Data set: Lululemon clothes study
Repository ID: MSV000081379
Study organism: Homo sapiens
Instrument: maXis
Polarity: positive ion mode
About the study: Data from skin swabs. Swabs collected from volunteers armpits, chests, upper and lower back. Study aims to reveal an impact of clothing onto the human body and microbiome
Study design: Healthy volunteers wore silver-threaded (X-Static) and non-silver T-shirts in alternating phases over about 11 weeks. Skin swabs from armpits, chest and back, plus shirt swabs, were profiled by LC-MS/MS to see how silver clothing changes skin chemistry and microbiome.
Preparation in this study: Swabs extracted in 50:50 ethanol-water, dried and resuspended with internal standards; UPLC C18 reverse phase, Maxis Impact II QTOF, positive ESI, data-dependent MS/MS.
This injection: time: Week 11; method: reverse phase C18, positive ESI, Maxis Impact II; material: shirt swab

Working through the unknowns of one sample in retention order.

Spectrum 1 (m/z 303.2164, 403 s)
145.085 ... 100 <C7H13O3+>, 89.024 ... 31 <C3H5O3+>, 145.109 ... 10, 251.236 ... 10, 219.160 ... 9 <C11H23O4+ (loss of C5H8O)>
204.090 ... 9, 89.010 ... 8, 229.140 ... 8, 135.028 ... 8 <C4H7O5+>, 139.091 ... 7
146.084 ... 7, 193.115 ... 7, 212.863 ... 7, 287.235 ... 7, 90.029 ... 7
122.960 ... 6, 202.994 ... 6, 247.155 ... 6 <C12H23O5+ (loss of C4H8)>
Identity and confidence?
Best ion formula, uncertain: C16H31O5+.
Chance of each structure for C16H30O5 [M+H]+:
- tert-butyl 2-(hydroxymethyl)-6-(oxan-2-yloxy)hexanoate, CC(C)(C)OC(=O)C(CO)CCCCOC1CCCCO1: 0.15
- something else: 0.85

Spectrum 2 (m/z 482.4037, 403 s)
465.376 ... 100 <C25H53O7+ (loss of NH3)>, 482.402 ... 62 <C25H56NO7+ (precursor)>, 283.173 ... 33 <C12H27O7+>, 133.087 ... 29, 177.112 ... 27
466.381 ... 17, 465.327 ... 9, 117.092 ... 9 <C6H13O2+>, 299.183 ... 8, 254.148 ... 8
142.171 ... 7, 211.126 ... 7, 177.145 ... 7, 229.191 ... 7, 467.330 ... 7
462.422 ... 7, 173.113 ... 7, 228.137 ... 7
What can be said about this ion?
Ion C25H56NO7+, likely [M+NH4]+ of C25H52O7; structure open. A better scan would help confirm this.
Chance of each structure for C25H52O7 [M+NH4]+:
- CCCCCCCCCCCCCOCCOCCOCCOCCOCCOCCO: 0.27
- CC(C)CCCCCCCCCCOCCOCCOCCOCCOCCOCCO: 0.12
- something else: 0.61

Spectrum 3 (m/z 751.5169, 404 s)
751.514 ... 100 <C37H76NaO13+ (precursor)>, 445.230 ... 8 <C18H37O12+>, 446.234 ... 6, 157.126 ... 5, 447.253 ... 3 <C20H40NaO9+>
151.114 ... 2, 215.166 ... 2 <C12H23O3+>, 345.017 ... 2, 390.185 ... 2, 409.247 ... 2
747.557 ... 2, 749.448 ... 2, 79.056 ... 2 <C6H7+>, 133.059 ... 2, 297.148 ... 2
249.044 ... 2 <C5H13O11+>, 381.264 ... 2, 412.727 ... 2
Identity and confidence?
Best ion formula, uncertain: C37H76NaO13+. Another ion of the same compound would help confirm this.

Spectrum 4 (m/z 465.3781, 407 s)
465.378 ... 100 <C25H53O7+ (precursor)>, 133.087 ... 45, 283.176 ... 40 <C12H27O7+>, 89.059 ... 22, 315.288 ... 19 <C19H39O3+>
177.111 ... 17, 271.259 ... 15, 183.208 ... 9, 284.179 ... 9, 383.040 ... 8
239.146 ... 7, 421.349 ... 7 <C23H49O6+ (loss of C2H4O)>, 463.361 ... 7, 97.100 ... 7 <C7H13+>, 151.096 ... 5 <C6H15O4+>
85.101 ... 5 <C6H13+>, 127.155 ... 5, 272.260 ... 5
Annotation?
Best ion formula, uncertain: C25H53O7+.
Chance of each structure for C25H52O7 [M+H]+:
- CCCCCCCCCCCCCOCCOCCOCCOCCOCCOCCO: 0.38
- CCCCCCCC(CCCCC)OCCOCCOCCOCCOCCOCCO: 0.05
- CCCCCCC(CCCCC)COCCOCCOCCOCCOCCOCCO: 0.05
- CC(C)CCCCCCCCCCOCCOCCOCCOCCOCCOCCO: 0.05
- CCCCCCCCC(CCCC)OCCOCCOCCOCCOCCOCCO: 0.04
- something else: 0.43

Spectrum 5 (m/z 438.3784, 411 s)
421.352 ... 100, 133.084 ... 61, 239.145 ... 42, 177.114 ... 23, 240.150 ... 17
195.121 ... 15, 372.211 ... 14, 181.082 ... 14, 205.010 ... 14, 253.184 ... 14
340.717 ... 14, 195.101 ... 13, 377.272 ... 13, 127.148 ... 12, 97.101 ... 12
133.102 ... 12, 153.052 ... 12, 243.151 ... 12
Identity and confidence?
Ion formula C23H52NO6+; adduct and structure open. Another ion of the same compound would help confirm this.

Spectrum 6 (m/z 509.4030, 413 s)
327.199 ... 100 <C14H31O8+>, 509.400 ... 71 <C27H57O8+ (precursor)>, 133.085 ... 37, 328.194 ... 35, 177.109 ... 34
221.137 ... 31, 89.060 ... 27, 127.146 ... 22, 227.236 ... 17 <C15H31O+>, 316.292 ... 17
271.262 ... 16 <C17H35O2+>, 315.288 ... 15 <C19H39O3+>, 491.370 ... 15, 184.211 ... 15, 493.376 ... 15 <C26H53O8+ (loss of CH4)>
87.044 ... 13 <C4H7O2+>, 90.053 ... 13, 151.097 ... 12 <C6H15O4+>
Identity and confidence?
Ion C27H57O8+, likely [M+H]+ of C27H56O8; structure open. A better scan would help confirm this.
Chance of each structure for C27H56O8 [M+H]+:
- CCCCCCCCCCCCCOCCOCCOCCOCCOCCOCCOCCO: 0.22
- CC(C)CCCCCCCCCCOCCOCCOCCOCCOCCOCCOCCO: 0.09
- something else: 0.69

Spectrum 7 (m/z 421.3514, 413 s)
239.147 ... 100 <C10H23O6+>, 421.350 ... 55 <C23H49O6+ (precursor)>, 89.059 ... 45, 133.086 ... 34, 271.259 ... 25
240.154 ... 22, 227.235 ... 12 <C15H31O+>, 239.232 ... 12, 273.276 ... 12 <C17H37O2+>, 167.105 ... 11 <C10H15O2+>
177.104 ... 11, 227.199 ... 11 <C14H27O2+>, 127.130 ... 11, 177.121 ... 11, 107.068 ... 10
125.130 ... 10, 151.094 ... 10, 257.204 ... 10
Annotation?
Ion C23H49O6+, likely [M+H]+ of C23H48O6; structure open.
Chance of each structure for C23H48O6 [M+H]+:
- 2-[2-[2-[2-(2-tridecoxyethoxy)ethoxy]ethoxy]ethoxy]ethanol, CCCCCCCCCCCCCOCCOCCOCCOCCOCCO: 0.30
- CCCCCCCOCCOCCOCCOCCOCCOCCCCCC: 0.07
- CCCCCCCCC(CCCC)OCCOCCOCCOCCOCCO: 0.06
- CCCCCCCC(CCCCC)OCCOCCOCCOCCOCCO: 0.06
- CCCCCCCCOCCOCCOCCOCCOCCOCCCCC: 0.04
- something else: 0.47

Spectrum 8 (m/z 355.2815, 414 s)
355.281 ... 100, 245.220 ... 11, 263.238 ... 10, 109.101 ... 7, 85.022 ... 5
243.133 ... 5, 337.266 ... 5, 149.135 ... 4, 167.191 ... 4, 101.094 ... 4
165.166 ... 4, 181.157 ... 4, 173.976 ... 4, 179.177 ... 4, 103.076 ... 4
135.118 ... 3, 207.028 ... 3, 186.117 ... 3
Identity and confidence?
Ion formula C21H39O4+; adduct and structure open. A better scan would help confirm this.

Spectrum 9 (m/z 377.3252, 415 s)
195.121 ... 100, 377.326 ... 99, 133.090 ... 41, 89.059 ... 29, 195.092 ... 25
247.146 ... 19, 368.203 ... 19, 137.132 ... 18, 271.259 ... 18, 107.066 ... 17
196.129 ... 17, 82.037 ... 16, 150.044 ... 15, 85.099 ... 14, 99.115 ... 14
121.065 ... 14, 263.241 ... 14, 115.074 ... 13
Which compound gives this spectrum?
Best ion formula, uncertain: C21H45O5+. A better scan would help confirm this. Some main peaks are unassigned, so the spectrum may be mixed.

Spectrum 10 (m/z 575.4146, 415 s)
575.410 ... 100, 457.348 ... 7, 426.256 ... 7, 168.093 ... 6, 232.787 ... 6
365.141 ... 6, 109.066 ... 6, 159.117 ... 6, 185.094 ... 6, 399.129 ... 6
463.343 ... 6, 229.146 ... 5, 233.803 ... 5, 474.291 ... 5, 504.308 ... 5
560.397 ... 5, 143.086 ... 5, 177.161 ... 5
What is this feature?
Best ion formula, uncertain: C29H60NaO9+. Another ion of the same compound would help confirm this.

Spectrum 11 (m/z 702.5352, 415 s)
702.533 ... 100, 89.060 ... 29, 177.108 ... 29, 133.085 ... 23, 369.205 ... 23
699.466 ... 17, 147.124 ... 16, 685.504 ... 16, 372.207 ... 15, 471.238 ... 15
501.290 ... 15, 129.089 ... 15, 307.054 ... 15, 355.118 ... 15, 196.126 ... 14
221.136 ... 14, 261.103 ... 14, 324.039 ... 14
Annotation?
Best ion formula, uncertain: C35H76NO12+. A better scan would help confirm this.

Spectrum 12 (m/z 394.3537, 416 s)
377.326 ... 100 <C21H45O5+ (loss of NH3)>, 195.124 ... 68 <C8H19O5+>, 378.335 ... 47, 196.124 ... 26, 379.327 ... 11
185.092 ... 10, 177.115 ... 10, 133.087 ... 8, 187.149 ... 7 <C14H19+>, 315.288 ... 7 <C19H39O3+ (loss of C2H9NO2)>
134.092 ... 7, 207.080 ... 7, 89.061 ... 6, 312.178 ... 6, 178.117 ... 6
183.206 ... 6, 157.107 ... 5, 107.073 ... 5
Best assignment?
Ion C21H48NO5+, likely [M+NH4]+ of C21H44O5; structure open.
Chance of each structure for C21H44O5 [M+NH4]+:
- 2-[2-[2-(2-tridecoxyethoxy)ethoxy]ethoxy]ethanol, CCCCCCCCCCCCCOCCOCCOCCOCCO: 0.10
- something else: 0.90

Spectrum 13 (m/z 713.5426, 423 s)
173.153 ... 100 <C10H21O2+>, 231.196 ... 60 <C13H27O3+>, 115.112 ... 47 <C7H15O+>, 289.241 ... 15, 117.091 ... 15 <C6H13O2+>
101.097 ... 14 <C6H13O+>, 232.197 ... 13, 191.164 ... 12 <C10H23O3+>, 713.541 ... 12 <C37H77O12+ (precursor)>, 249.203 ... 10 <C13H29O4+>
174.156 ... 10, 175.131 ... 8, 233.178 ... 7, 347.281 ... 7 <C19H39O5+>, 251.184 ... 7 <C12H27O5+>
291.216 ... 6 <C15H31O5+>, 116.118 ... 5, 407.298 ... 5 <C21H43O7+>
Which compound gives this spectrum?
Ion C37H77O12+, likely [M+H]+ of C37H76O12; structure open. Class: Organooxygen compounds.
Chance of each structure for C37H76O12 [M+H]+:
- CCCCOCC(C)OCC(C)OCC(C)OCC(C)OCC(C)OCC(C)OCC(C)OCC(C)OCC(C)OCC(C)OCC(C)O: 0.22
- CCCCOC(C)COC(C)COC(C)COC(C)COC(C)COC(C)COC(C)COC(C)COC(C)COC(C)COC(C)CO: 0.15
- CCCCOCCCOCCCOCCCOCCCOCCCOCCCOCCCOCCCOCCCOCCCOCCCO: 0.03
- something else: 0.60

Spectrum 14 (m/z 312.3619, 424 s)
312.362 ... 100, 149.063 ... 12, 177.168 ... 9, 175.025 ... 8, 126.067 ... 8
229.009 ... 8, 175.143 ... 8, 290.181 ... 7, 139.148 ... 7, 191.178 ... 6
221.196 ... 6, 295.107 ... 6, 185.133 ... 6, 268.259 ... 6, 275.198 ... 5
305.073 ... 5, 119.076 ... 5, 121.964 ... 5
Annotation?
Best ion formula, uncertain: C21H46N+. A better scan would help confirm this.

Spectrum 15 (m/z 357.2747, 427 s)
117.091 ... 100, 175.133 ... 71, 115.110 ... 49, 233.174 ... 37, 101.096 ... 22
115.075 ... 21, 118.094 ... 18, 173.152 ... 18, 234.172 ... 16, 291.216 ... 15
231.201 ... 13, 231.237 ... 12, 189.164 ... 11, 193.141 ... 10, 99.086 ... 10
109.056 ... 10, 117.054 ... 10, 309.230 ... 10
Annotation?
Tentative formulas, best first: C19H37N2O4+, score 0.42. By mass alone: 117.054 C5H9O3+.
